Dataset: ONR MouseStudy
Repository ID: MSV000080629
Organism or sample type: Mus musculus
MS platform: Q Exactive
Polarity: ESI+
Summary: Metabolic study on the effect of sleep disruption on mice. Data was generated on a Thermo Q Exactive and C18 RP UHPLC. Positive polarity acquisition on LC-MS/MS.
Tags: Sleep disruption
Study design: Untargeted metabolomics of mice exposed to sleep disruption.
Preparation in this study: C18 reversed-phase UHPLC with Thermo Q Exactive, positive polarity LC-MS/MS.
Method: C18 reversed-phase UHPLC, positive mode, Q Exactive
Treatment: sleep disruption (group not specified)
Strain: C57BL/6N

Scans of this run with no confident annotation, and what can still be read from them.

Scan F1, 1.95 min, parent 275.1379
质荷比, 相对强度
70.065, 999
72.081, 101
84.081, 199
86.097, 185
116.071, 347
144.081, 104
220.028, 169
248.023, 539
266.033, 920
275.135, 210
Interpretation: Ion C15H19N2O3+, likely [M+H]+ of C15H18N2O3; structure open. This scan alone may not settle the call. Estimated probability 0.81.
Peaks:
70.065 C4H8N+
72.081 C4H10N+
84.081 C5H10N+
86.097 C5H12N+
116.071 C5H10NO2+
144.081 C10H10N+

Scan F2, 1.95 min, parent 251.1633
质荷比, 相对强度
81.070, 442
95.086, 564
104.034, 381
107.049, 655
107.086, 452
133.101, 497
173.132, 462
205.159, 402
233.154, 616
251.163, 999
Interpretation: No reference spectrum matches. No confident formula. Losses from the precursor: H2O to 233.154, CH2O2 to 205.159. By mass alone: 173.132 C13H17+, 133.101 C10H13+, 107.086 C8H11+, 107.049 C7H7O+, 95.086 C7H11+, 81.070 C6H9+.

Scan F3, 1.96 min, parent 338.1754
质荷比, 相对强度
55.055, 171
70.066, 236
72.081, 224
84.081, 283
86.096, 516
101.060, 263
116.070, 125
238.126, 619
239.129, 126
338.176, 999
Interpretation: Ion formula probably C13H28N3O5S+. This ion alone may not settle the call. Estimated probability 0.60.
Peaks:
55.055 C4H7+
70.066 C4H8N+
72.081 C4H10N+
84.081 C5H10N+
86.096 C5H12N+
101.060 C5H9O2+
116.070 C5H10NO2+
338.176 precursor

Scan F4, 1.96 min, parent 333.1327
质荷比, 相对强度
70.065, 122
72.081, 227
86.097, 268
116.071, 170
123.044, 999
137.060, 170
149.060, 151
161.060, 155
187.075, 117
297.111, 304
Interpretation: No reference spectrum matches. No confident formula. Losses from the precursor: 2 H2O to 297.111, C6H10O4 to 187.075. By mass alone: 123.044 C7H7O2+, 116.071 C5H10NO2+, 86.097 C5H12N+, 72.081 C4H10N+, 70.065 C4H8N+. Commonly read as 86.097 (leucine or isoleucine immonium), though other structures fit.

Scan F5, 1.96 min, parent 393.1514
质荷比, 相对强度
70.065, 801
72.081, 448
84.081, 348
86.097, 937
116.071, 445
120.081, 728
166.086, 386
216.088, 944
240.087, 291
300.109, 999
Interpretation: Tentatively COC(=O)NC(C(=O)OC)C(O)Cc1c(C)nc2n(C)c3nc[nH]c3c(=O)n12 (C16H20N6O6, [M+H]+). Estimated probability 0.51.
Peaks:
70.065 C4H8N+
72.081 C4H10N+
84.081 C5H10N+
86.097 C5H12N+
116.071 C5H10NO2+
120.081 C8H10N+
166.086 C9H12NO2+
216.088 C10H10N5O+
300.109 C14H14N5O3+
Possible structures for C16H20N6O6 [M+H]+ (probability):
COC(=O)NC(C(=O)OC)C(O)Cc1c(C)nc2n(C)c3nc[nH]c3c(=O)n12: 51%
other: 49%

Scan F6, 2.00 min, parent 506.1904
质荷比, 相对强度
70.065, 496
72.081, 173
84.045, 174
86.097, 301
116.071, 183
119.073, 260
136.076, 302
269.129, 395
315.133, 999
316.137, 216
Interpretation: Ion C27H28N3O7+, likely [M+H]+ of C27H27N3O7; structure open. This scan alone may not settle the call. Estimated probability 0.80.
Peaks:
70.065 C4H8N+
72.081 C4H10N+
84.045 C4H6NO+
86.097 C5H12N+
116.071 C5H10NO2+
119.073 C8H9N+•
136.076 C8H10NO+
269.129 C16H17N2O2+
315.133 C17H19N2O4+

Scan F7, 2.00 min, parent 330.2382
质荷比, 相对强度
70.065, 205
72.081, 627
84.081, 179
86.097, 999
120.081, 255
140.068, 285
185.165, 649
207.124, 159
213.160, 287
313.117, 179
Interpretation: Ion C16H32N3O4+, likely [M+H]+ of C16H31N3O4; structure open. Estimated probability 0.95.
Peaks:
70.065 C4H8N+
72.081 C4H10N+
84.081 C5H10N+
86.097 C5H12N+
120.081 C8H10N+
185.165 C10H21N2O+
213.160 C11H21N2O2+
Possible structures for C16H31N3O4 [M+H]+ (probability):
Leu-Val-Val, CC(C)CC(N)C(=O)NC(C(=O)NC(C(=O)O)C(C)C)C(C)C: 11%
Ile-Val-Val, CCC(C)C(N)C(=O)NC(C(=O)NC(C(=O)O)C(C)C)C(C)C: 5%
Val-Ile-Val, CCC(C)C(NC(=O)C(N)C(C)C)C(=O)NC(C(=O)O)C(C)C: 5%
Val-Leu-Val, CC(C)CC(NC(=O)C(N)C(C)C)C(=O)NC(C(=O)O)C(C)C: 3%
other: 76%

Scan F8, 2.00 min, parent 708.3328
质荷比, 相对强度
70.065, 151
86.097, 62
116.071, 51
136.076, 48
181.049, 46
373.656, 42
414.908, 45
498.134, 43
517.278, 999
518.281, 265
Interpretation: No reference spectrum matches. No confident formula. By mass alone: 116.071 C5H10NO2+, 86.097 C5H12N+, 70.065 C4H8N+. Commonly read as 70.065 (proline immonium), though other structures fit.

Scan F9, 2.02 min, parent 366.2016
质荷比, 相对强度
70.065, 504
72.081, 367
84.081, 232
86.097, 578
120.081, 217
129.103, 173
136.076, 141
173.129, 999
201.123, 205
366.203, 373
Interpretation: Tentatively Thr-Val-Phe, CC(C)C(NC(=O)C(N)C(C)O)C(=O)NC(Cc1ccccc1)C(=O)O or a related isomer (C18H27N3O5, [M+H]+). Class: Polypeptides. Estimated probability 0.58.
Peaks:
70.065 C4H8N+
72.081 C4H10N+
84.081 C5H10N+
86.097 C5H12N+
120.081 C8H10N+
129.103 C6H13N2O+
136.076 C8H10NO+
173.129 C8H17N2O2+
201.123 C9H17N2O3+
366.203 precursor
Possible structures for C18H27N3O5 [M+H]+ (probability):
Thr-Val-Phe, CC(C)C(NC(=O)C(N)C(C)O)C(=O)NC(Cc1ccccc1)C(=O)O: 58%
Val-Thr-Phe, CC(C)C(N)C(=O)NC(C(=O)NC(Cc1ccccc1)C(=O)O)C(C)O: 3%
other: 39%

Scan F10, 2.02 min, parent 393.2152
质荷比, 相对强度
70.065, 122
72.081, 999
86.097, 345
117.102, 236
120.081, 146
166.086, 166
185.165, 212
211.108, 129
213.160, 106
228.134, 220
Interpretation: Likely Val-Gln-Phe, CC(C)C(N)C(=O)NC(CCC(N)=O)C(=O)NC(Cc1ccccc1)C(=O)O or a close isomer (C19H28N4O5, [M+H]+). Class: Polypeptides. Estimated probability 0.73.
Peaks:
70.065 C4H8N+
72.081 C4H10N+
86.097 C5H12N+
117.102 C5H13N2O+
120.081 C8H10N+
166.086 C9H12NO2+
185.165 C10H21N2O+
211.108 C10H15N2O3+
213.160 C11H21N2O2+
228.134 C10H18N3O3+
Possible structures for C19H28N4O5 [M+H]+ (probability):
Val-Gln-Phe, CC(C)C(N)C(=O)NC(CCC(N)=O)C(=O)NC(Cc1ccccc1)C(=O)O: 73%
other: 27%

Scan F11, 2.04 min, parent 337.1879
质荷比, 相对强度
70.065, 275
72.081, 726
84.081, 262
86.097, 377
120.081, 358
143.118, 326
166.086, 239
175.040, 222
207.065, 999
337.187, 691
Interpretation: Likely Sinapoylagmatine, COc1cc(C=CC(=O)NCCCCN=C(N)N)cc(OC)c1O or a close isomer (C16H24N4O4, [M+H]+). Class: Cinnamic acids and derivatives. Estimated probability 0.82.
Peaks:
70.065 C4H8N+
72.081 C4H10N+
84.081 C5H10N+
86.097 C5H12N+
120.081 C8H10N+
143.118 C7H15N2O+
166.086 C9H12NO2+
175.040 C10H7O3+
207.065 C11H11O4+
337.187 precursor
Possible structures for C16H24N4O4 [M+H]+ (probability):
Sinapoylagmatine, COc1cc(C=CC(=O)NCCCCN=C(N)N)cc(OC)c1O: 30%
other: 70%

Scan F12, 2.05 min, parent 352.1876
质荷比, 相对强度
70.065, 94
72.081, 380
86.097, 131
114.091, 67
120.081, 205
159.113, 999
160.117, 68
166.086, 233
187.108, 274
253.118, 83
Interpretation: Tentatively Val-Ser-Phe, CC(C)C(N)C(=O)NC(CO)C(=O)NC(Cc1ccccc1)C(=O)O or a related isomer (C17H25N3O5, [M+H]+). Class: Polypeptides. Estimated probability 0.69.
Peaks:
70.065 C4H8N+
72.081 C4H10N+
86.097 C5H12N+
114.091 C6H12NO+
120.081 C8H10N+
159.113 C7H15N2O2+
166.086 C9H12NO2+
187.108 C8H15N2O3+
253.118 C12H17N2O4+
Possible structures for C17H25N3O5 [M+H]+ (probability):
Val-Ser-Phe, CC(C)C(N)C(=O)NC(CO)C(=O)NC(Cc1ccccc1)C(=O)O: 69%
Ser-Val-Phe, CC(C)C(NC(=O)C(N)CO)C(=O)NC(Cc1ccccc1)C(=O)O: 4%
other: 27%

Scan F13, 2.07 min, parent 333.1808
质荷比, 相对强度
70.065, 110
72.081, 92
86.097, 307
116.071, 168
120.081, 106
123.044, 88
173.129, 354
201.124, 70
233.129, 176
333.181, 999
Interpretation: Ion formula probably C18H25N2O4+. Estimated probability 0.54.
Peaks:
70.065 C4H8N+
72.081 C4H10N+
86.097 C5H12N+
116.071 C5H10NO2+
120.081 C8H10N+
123.044 C7H7O2+
173.129 C8H17N2O2+
201.124 C9H17N2O3+
233.129 C13H17N2O2+
333.181 precursor

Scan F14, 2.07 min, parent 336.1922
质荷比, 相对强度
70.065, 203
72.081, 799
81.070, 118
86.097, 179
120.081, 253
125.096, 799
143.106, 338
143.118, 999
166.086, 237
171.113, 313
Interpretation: Tentatively Ala-Val-Phe, CC(N)C(=O)NC(C(=O)NC(Cc1ccccc1)C(=O)O)C(C)C or a related isomer (C17H25N3O4, [M+H]+). Class: Polypeptides. Estimated probability 0.52.
Peaks:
70.065 C4H8N+
72.081 C4H10N+
81.070 C6H9+
86.097 C5H12N+
120.081 C8H10N+
125.096 C8H13O+
143.106 C8H15O2+
143.118 C7H15N2O+
166.086 C9H12NO2+
171.113 C8H15N2O2+

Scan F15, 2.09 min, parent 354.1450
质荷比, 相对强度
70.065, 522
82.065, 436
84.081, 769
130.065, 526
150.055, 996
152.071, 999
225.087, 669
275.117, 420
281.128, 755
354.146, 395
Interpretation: Tentatively Cc1ncc(CO)c(C2NC(C(=O)O)Cc3c2[nH]c2ccccc32)c1O (C19H19N3O4, [M+H]+). Estimated probability 0.53.
Peaks:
70.065 C4H8N+
82.065 C5H8N+
84.081 C5H10N+
130.065 C9H8N+
150.055 C8H8NO2+
152.071 C8H10NO2+
225.087 C10H13N2O4+
275.117 C18H15N2O+
281.128 C17H17N2O2+
354.146 precursor
Possible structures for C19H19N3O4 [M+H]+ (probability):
Cc1ncc(CO)c(C2NC(C(=O)O)Cc3c2[nH]c2ccccc32)c1O: 53%
other: 47%
